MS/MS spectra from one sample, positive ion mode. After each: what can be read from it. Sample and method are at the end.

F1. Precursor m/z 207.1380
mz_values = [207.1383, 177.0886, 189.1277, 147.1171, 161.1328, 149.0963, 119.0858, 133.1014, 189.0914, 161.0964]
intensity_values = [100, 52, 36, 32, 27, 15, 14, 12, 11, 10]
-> Ion formula C13H19O2+; adduct and structure open. RT = 15.7 min.
Assigned peaks: 207.1383 C13H19O2+ (precursor) | 189.1277 C13H17O+ loss of H2O | 161.1328 C12H17+ loss of CH2O2 | 161.0964 C11H13O+ loss of C2H6O | 149.0963 C10H13O+ loss of C3H6O | 147.1171 C11H15+ loss of C2H4O2 | 133.1014 C10H13+ loss of C3H6O2 | 119.0858 C9H11+ loss of C4H8O2

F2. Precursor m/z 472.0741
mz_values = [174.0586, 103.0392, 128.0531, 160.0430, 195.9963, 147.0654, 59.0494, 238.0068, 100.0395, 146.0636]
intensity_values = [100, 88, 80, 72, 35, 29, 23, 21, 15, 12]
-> [M+H]+ of C19H19ClFN3O6S; best candidate, uncertain: Cc1onc(-c2c(F)cccc2Cl)c1C(=O)NC(C(=O)O)C1NC(C(=O)O)C(C)(C)S1. Class: Carboxylic acids and derivatives. RT = 15.7 min.
Assigned peaks: 174.0586 C7H12NO2S+ | 160.0430 C6H10NO2S+ | 147.0654 C6H11O4+ | 146.0636 C6H12NOS+ | 128.0531 C6H10NS+ | 103.0392 C4H7O3+ | 100.0395 C4H6NO2+ | 59.0494 C3H7O+
Chance of each structure for C19H19ClFN3O6S [M+H]+: Cc1onc(-c2c(F)cccc2Cl)c1C(=O)NC(C(=O)O)C1NC(C(=O)O)C(C)(C)S1 (0.66) | none of these (0.34)

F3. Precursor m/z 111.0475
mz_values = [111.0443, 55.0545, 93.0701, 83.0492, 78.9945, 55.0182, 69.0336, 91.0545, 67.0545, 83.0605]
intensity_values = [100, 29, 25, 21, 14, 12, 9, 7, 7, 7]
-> Formula: undetermined. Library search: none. RT = 15.7 min

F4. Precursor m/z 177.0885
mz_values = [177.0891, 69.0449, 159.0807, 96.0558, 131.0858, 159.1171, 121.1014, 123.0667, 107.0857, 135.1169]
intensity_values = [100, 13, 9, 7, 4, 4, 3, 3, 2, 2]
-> Best ion formula, uncertain: C7H9N6+. The call may need more than this one scan. RT = 15.7 min

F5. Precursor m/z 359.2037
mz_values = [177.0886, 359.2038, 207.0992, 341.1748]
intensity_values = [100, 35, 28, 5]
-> Ion formula C14H27N6O5+; adduct and structure open. This scan alone may not settle the call. RT = 15.7 min.
Assigned peaks: 359.2038 C14H27N6O5+ (precursor) | 177.0886 C7H9N6+ loss of C7H18O5
Chance of each structure for C14H28N6O6 [M+H-H2O]+: COCN(CO)c1nc(N(COC)COC)nc(N(COC)COC)n1 (0.30) | none of these (0.70)

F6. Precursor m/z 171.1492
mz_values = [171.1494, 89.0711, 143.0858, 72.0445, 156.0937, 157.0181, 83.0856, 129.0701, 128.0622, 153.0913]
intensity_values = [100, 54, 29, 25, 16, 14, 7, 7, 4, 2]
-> Tentatively 3-Cyclohexyl-1,1-dimethylurea, CN(C)C(=O)NC1CCCCC1 or a related isomer (C9H18N2O, [M+H]+). RT = 15.7 min.
Assigned peaks: 171.1494 C9H19N2O+ (precursor) | 89.0711 C3H9N2O+ loss of C6H10 | 83.0856 C6H11+ loss of C3H8N2O | 72.0445 C3H6NO+ loss of C6H13N
Chance of each structure for C9H18N2O [M+H]+: 3-Cyclohexyl-1,1-dimethylurea, CN(C)C(=O)NC1CCCCC1 (0.32) | none of these (0.68)

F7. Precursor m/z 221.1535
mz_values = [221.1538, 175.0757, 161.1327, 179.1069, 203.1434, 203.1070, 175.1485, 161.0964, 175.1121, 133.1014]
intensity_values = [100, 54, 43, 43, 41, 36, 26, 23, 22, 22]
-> Ion formula C14H21O2+; adduct and structure open. RT = 15.8 min.
Assigned peaks: 221.1538 C14H21O2+ (precursor) | 203.1434 C14H19O+ loss of H2O | 179.1069 C11H15O2+ loss of C3H6 | 175.1485 C13H19+ loss of CH2O2 | 175.1121 C12H15O+ loss of C2H6O | 161.1327 C12H17+ loss of C2H4O2 | 161.0964 C11H13O+ loss of C3H8O | 133.1014 C10H13+ loss of C4H8O2

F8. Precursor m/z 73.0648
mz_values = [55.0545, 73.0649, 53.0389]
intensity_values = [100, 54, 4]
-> Ion C4H9O+, likely [M+H]+ of C4H8O; structure open. RT = 15.8 min.
Assigned peaks: 73.0649 C4H9O+ (precursor) | 55.0545 C4H7+ loss of H2O
Chance of each structure for C4H8O [M+H]+: Butanone, CCC(C)=O (0.47) | 2-methylpropanal, CC(C)C=O (0.11) | none of these (0.42)

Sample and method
MS platform: Q Exactive HF
Study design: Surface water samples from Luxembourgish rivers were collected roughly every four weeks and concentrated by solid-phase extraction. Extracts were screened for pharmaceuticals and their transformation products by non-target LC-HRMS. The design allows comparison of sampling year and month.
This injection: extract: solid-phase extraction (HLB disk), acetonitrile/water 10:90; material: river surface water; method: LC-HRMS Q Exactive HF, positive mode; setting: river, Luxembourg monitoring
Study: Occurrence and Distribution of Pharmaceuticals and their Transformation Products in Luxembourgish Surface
